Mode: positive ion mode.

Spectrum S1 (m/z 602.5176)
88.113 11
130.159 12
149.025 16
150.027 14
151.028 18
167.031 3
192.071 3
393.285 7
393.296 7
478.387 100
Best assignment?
Low-mass fragments fit 130.159 C8H20N+, 88.113 C5H14N+. Ranked ion formulas (unconfirmed): C38H68NO4+ (score 0.13, explains 67%). RT 10.0 min.

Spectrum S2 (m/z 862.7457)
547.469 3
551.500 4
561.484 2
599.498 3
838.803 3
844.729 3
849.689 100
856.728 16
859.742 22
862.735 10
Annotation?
Tentative composition C53H100NO7+. Another ion of the same compound would help confirm this. Some main peaks are unassigned, so the spectrum may be mixed. RT 10.0 min.

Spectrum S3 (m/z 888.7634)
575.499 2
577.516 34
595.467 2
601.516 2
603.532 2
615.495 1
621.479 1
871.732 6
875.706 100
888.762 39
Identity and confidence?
Composition C55H102NO7+; not identified further. A better scan would help confirm this. Some main peaks are unassigned, so the spectrum may be mixed. RT 10.0 min.

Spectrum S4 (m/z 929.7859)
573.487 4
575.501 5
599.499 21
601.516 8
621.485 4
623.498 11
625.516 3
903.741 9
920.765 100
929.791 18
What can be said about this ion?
Tentative composition C57H105N2O7+. Another ion of the same compound would help confirm this. Some main peaks are unassigned, so the spectrum may be mixed. RT 10.1 min.

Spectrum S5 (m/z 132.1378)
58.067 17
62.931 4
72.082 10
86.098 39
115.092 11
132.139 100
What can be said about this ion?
Ion C7H18NO+, likely [M+H]+ of C7H17NO; structure open. RT 10.1 min.

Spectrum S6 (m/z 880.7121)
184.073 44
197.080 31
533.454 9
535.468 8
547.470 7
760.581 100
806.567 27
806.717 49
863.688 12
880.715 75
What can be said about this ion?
Precursor loses NH3 to 863.688, C2H2O3 to 806.717. RT 10.1 min.

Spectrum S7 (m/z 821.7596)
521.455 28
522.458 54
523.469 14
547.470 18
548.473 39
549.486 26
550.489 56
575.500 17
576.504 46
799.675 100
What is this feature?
Tentative composition C52H101O6+. Another ion of the same compound would help confirm this. RT 10.1 min.

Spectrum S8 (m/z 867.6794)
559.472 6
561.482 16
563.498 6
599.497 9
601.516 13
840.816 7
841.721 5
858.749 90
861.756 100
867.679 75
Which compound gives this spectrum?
Composition C53H96KO6+; not identified further. Another ion of the same compound would help confirm this. Some main peaks are unassigned, so the spectrum may be mixed. RT 10.2 min.

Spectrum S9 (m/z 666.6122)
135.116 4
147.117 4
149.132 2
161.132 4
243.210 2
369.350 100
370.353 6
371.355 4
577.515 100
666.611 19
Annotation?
Tentative composition C45H80NO2+. RT 10.6 min.

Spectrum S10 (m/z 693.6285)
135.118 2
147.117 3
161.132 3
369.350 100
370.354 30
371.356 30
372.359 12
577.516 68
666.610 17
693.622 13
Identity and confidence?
Ranked ion formulas (unconfirmed): C46H81N2O2+ (score 0.15, explains 98%). RT 10.6 min.

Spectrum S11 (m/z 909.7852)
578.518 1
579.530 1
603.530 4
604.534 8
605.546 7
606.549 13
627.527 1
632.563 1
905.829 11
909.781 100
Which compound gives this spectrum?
Composition C57H106NaO6+; not identified further. Another ion of the same compound would help confirm this. RT 10.9 min.

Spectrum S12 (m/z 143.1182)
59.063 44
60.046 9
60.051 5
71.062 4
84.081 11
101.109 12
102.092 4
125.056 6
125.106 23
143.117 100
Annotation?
Ion C7H15N2O+, likely [M+H]+ of C7H14N2O; structure open. RT 11.3 min.

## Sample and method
Organism or sample type: Homo sapiens
Study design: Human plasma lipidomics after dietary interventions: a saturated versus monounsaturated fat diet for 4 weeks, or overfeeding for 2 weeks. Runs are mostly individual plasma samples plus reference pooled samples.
Material: plasma
Study: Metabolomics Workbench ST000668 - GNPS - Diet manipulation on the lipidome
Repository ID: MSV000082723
